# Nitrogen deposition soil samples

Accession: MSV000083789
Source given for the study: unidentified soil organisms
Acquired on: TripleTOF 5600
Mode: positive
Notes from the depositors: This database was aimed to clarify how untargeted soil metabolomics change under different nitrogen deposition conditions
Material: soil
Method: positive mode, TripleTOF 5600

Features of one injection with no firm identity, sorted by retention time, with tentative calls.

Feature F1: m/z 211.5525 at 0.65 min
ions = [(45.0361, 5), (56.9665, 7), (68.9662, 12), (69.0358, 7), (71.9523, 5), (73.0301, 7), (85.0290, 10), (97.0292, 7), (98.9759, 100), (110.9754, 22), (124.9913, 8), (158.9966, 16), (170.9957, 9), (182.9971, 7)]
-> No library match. No formula scored well.

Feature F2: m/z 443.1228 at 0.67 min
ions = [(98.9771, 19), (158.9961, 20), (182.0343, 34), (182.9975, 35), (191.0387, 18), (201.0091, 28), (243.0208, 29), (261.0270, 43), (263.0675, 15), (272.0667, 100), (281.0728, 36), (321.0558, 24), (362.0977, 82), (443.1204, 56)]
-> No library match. Ranked ion formulas (unconfirmed): C17H23N4O8S+, score 0.10. Precursor loses C6H10O5 to 281.0728.

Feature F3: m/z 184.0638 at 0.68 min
ions = [(44.0526, 4), (45.0367, 5), (58.0679, 5), (60.0831, 18), (71.0617, 2), (71.0746, 2), (71.9534, 3), (86.0975, 4, "C5H12N+"), (101.9502, 18), (104.1081, 100, "C5H14NO+"), (184.0643, 14, "precursor")]
-> [M]+ of C5H14NO4S; best candidate, uncertain: choline sulfate, C[N+](C)(C)CCOS(=O)(=O)[O-]. Confidence 0.69.
Candidates for C5H13NO4S [M]+, with the chance of each: choline sulfate, C[N+](C)(C)CCOS(=O)(=O)[O-] (69%); other (31%)

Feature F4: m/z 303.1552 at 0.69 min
ions = [(71.0514, 38), (98.0602, 33, "C5H8NO+"), (99.0450, 40, "C5H7O2+"), (110.0629, 16), (116.0710, 43, "C5H10NO2+"), (152.0709, 14, "C8H10NO2+"), (154.0863, 12, "C8H12NO2+"), (188.0905, 14, "C8H14NO4+"), (218.0852, 21), (235.1028, 23), (236.0916, 15, "C12H14NO4+"), (250.1073, 24, "C13H16NO4+"), (285.1478, 13, "C13H21N2O5+"), (303.1559, 100, "precursor")]
-> [M+H]+ of C13H22N2O6; best candidate, uncertain: Mycosporine glutaminol, COC1=C(NC(CO)CCC(N)=O)CC(O)(CO)CC1=O. Class: Carboxylic acids and derivatives. Confidence 0.60.
Candidates for C13H22N2O6 [M+H]+, with the chance of each: Mycosporine glutaminol, COC1=C(NC(CO)CCC(N)=O)CC(O)(CO)CC1=O (60%); Mycosporine-ornithine, COC1=C(NCCCC(N)C(=O)O)CC(O)(CO)CC1=O (7%); other (33%)

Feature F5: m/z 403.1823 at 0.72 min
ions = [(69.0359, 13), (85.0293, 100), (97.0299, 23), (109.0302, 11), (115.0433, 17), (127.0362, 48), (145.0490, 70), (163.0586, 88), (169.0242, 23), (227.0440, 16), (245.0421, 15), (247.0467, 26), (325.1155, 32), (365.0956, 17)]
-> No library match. No formula scored well. Low-mass fragments fit 97.0299 C5H5O2+, 85.0293 C4H5O2+.

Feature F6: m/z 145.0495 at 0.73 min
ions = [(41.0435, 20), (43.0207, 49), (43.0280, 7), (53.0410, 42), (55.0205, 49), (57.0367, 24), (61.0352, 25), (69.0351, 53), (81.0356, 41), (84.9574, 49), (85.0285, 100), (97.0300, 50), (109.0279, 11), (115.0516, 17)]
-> Composition C6H9O4+; not identified further. This scan alone may not settle the call. Some main peaks are unassigned, so the spectrum may be mixed.

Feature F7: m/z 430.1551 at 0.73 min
ions = [(85.0299, 22, "C4H5O2+"), (97.0275, 13, "C5H5O2+"), (106.0514, 100, "C3H8NO3+"), (127.0410, 40), (142.9961, 8), (145.0471, 25), (163.0540, 21, "C13H7+"), (163.0656, 21), (170.9957, 17), (210.0108, 14), (247.0497, 5), (261.0216, 16), (268.0326, 16, "C7H10NO10+"), (381.0694, 6)]
-> Tentative composition C15H28NO13+. Confidence 0.81.

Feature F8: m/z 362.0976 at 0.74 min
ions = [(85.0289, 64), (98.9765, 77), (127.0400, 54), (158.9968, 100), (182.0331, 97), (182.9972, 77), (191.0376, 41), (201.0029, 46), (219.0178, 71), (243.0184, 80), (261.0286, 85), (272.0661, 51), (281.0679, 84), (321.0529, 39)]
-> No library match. No formula scored well. Precursor loses C6H12O6 to 182.0331. Low-mass fragments fit 85.0289 C4H5O2+.

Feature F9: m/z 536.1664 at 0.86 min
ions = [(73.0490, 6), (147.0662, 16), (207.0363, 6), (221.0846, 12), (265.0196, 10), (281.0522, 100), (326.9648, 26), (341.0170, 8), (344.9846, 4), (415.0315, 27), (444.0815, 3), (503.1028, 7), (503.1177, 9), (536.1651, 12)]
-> Reads as siloxane background ion. Confidence 0.95.

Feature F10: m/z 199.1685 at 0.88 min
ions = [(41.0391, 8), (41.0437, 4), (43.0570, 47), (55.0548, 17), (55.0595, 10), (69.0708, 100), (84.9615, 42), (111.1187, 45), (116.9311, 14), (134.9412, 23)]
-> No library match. No formula scored well. Low-mass fragments fit 69.0708 C5H9+, 55.0548 C4H7+, 41.0391 C3H5+.

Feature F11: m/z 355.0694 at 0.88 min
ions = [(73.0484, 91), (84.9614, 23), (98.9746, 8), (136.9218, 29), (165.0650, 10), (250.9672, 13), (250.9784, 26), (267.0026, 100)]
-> Reads as siloxane background ion. Confidence 0.95.

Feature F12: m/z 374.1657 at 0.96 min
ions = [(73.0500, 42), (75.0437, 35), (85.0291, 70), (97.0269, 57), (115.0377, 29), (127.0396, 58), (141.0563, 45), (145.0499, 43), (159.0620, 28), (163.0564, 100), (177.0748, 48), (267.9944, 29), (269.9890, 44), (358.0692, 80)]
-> C13H28NO11+; most likely C13H24O11 as [M+NH4]+. No structure assigned. Some main peaks are unassigned, so the spectrum may be mixed.

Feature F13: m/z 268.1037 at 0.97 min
ions = [(92.0231, 3), (119.0350, 14), (136.0619, 100, "C5H6N5+ protonated adenine"), (152.0596, 4)]
-> [M+H]+ of C10H13N5O4, probably Adenosine, Nc1ncnc2c1ncn2C1OC(CO)C(O)C1O. Confidence 0.75.
Candidates for C10H13N5O4 [M+H]+, with the chance of each: Adenosine, Nc1ncnc2c1ncn2C1OC(CO)C(O)C1O (75%); other (25%)

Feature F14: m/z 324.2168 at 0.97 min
ions = [(46.0686, 4), (46.0734, 7), (93.0360, 20), (121.0304, 44), (149.0246, 100, "C8H5O3+")]
-> C18H30NO4+; most likely C18H26O4 as [M+NH4]+. No structure assigned. Class: Benzene and substituted derivatives. This scan alone may not settle the call. Confidence 0.71.

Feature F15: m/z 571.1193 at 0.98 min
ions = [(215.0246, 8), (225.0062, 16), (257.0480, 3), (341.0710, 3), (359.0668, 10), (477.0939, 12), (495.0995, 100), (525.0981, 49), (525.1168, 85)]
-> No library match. Ranked ion formulas (unconfirmed): C24H24N2NaO13+, score 0.08. Precursor loses CH2O2 to 525.1168.

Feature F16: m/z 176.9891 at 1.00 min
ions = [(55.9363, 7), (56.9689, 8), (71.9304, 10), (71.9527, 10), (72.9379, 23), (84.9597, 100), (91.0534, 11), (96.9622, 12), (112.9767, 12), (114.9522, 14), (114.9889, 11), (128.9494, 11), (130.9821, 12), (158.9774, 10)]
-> Reads as inorganic or metal-containing ion. Confidence 0.80.

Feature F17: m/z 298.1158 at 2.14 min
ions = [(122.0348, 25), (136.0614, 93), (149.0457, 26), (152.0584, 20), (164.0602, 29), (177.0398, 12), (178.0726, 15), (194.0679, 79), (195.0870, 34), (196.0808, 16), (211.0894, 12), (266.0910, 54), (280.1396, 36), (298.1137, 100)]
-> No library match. No formula scored well. Precursor loses CH4O to 266.0910, C6H10O4 to 152.0584, C6H10O5 to 136.0614.

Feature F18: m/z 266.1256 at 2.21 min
ions = [(119.0248, 6), (136.0513, 4), (147.0672, 7, "C7H7N4+"), (175.0622, 34, "C8H7N4O+"), (187.0636, 4), (191.0583, 5), (192.0880, 4, "C8H10N5O+"), (203.0575, 20, "C9H7N4O2+"), (205.0985, 5), (206.1044, 17, "C9H12N5O+"), (217.0982, 6), (218.1037, 7, "C10H12N5O+"), (234.0991, 100, "C10H12N5O2+"), (266.1270, 40, "precursor")]
-> C11H16N5O3+; most likely C11H15N5O3 as [M+H]+. No structure assigned. Confidence 0.84.

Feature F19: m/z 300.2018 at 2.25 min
ions = [(45.0365, 65), (45.0442, 10), (89.0605, 100, "C4H9O2+ from *CCOCCO"), (133.0851, 76, "C6H13O3+ from *CCOCCOCCO"), (152.0781, 4), (177.1137, 12), (180.0677, 13), (195.1103, 17), (221.1386, 33, "C10H21O5+ from *CCOCCOCCOCCOCCO"), (237.0720, 10), (282.0545, 21), (282.1535, 21), (283.1749, 63, "C12H27O7+")]
-> [M+NH4]+ of C12H26O7, probably Hexaethylene glycol, OCCOCCOCCOCCOCCOCCO. Confidence 0.86.
Candidates for C12H26O7 [M+NH4]+, with the chance of each: Hexaethylene glycol, OCCOCCOCCOCCOCCOCCO (86%); other (14%)

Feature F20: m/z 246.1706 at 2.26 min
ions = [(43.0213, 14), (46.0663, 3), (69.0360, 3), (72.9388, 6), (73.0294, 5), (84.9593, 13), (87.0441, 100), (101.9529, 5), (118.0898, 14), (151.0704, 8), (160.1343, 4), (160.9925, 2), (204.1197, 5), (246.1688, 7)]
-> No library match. Ranked ion formulas (unconfirmed): C12H24NO4+, score 0.40. Low-mass fragments fit 87.0441 C4H7O2+, 73.0294 C3H5O2+.

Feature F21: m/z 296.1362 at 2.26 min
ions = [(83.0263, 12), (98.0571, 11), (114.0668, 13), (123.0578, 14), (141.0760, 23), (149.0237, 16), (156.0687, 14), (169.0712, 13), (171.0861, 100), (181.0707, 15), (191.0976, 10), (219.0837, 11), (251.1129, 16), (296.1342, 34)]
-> Composition C12H18N5O4+; not identified further. This scan alone may not settle the call.

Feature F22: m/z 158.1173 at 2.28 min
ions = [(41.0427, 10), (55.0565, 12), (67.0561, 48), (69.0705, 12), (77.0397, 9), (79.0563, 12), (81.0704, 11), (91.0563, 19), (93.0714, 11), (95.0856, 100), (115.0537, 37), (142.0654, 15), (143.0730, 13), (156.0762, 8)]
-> Composition C8H16NO2+; not identified further. This scan alone may not settle the call.

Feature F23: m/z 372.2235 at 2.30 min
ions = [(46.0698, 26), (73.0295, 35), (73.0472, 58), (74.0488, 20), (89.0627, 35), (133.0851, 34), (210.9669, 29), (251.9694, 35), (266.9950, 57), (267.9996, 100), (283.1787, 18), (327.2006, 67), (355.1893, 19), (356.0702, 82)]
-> Tentative composition C15H34NO9+. Some main peaks are unassigned, so the spectrum may be mixed.

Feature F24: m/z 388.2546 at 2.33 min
ions = [(45.0376, 20), (73.0502, 12), (87.0442, 13, "C4H7O2+"), (89.0614, 76, "C4H9O2+ from *CCOCCO"), (129.0566, 9, "C6H9O3+"), (133.0852, 44, "C6H13O3+ from *CCOCCOCCO"), (177.1119, 36, "C8H17O4+ from *CCOCCOCCOCCO"), (221.1328, 7), (266.9966, 41), (283.1758, 16, "C12H27O7+ from *OCCOCCOCCOCCOCCOCCO"), (355.0661, 9), (355.0831, 9), (371.0931, 9), (371.2285, 100, "C16H35O9+")]
-> [M+NH4]+ of C16H34O9, probably Octaethylene glycol, OCCOCCOCCOCCOCCOCCOCCOCCO. Confidence 0.77.
Candidates for C16H34O9 [M+NH4]+, with the chance of each: Octaethylene glycol, OCCOCCOCCOCCOCCOCCOCCOCCO (77%); other (23%)

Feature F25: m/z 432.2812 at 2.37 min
ions = [(45.0379, 30), (89.0608, 96, "C4H9O2+"), (131.0751, 2), (133.0875, 68, "C6H13O3+"), (175.0930, 12), (177.1140, 30, "C8H17O4+"), (269.0010, 13), (415.2478, 100), (415.2775, 12)]
-> Composition C18H42NO10+; not identified further. This scan alone may not settle the call. Confidence 0.98.

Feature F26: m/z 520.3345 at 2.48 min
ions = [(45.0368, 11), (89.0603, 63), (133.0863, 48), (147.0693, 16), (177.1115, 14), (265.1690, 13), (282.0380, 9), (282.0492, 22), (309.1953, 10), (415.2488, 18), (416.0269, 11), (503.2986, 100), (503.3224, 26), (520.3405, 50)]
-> Composition C22H50NO12+; not identified further.

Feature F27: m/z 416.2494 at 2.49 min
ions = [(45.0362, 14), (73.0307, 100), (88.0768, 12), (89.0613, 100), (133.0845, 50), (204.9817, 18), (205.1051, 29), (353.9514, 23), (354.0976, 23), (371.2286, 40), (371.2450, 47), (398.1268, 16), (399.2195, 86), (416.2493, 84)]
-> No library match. No formula scored well. Precursor loses CH3NO to 371.2286. Low-mass fragments fit 89.0613 C4H9O2+, 88.0768 C4H10NO+. Commonly read as 89.0613 (polyethylene glycol unit), though other structures fit.

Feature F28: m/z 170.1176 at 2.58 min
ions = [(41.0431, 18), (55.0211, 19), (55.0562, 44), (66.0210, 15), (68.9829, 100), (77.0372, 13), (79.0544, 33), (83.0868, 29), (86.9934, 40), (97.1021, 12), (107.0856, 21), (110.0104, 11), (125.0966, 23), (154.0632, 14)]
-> Composition C9H16NO2+; not identified further. Some main peaks are unassigned, so the spectrum may be mixed.

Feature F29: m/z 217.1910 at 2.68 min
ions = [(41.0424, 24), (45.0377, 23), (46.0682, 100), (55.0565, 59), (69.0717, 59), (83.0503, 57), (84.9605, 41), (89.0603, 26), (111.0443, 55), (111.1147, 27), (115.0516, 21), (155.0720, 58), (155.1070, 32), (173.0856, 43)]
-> Tentative composition C11H25N2O2+. Some main peaks are unassigned, so the spectrum may be mixed.
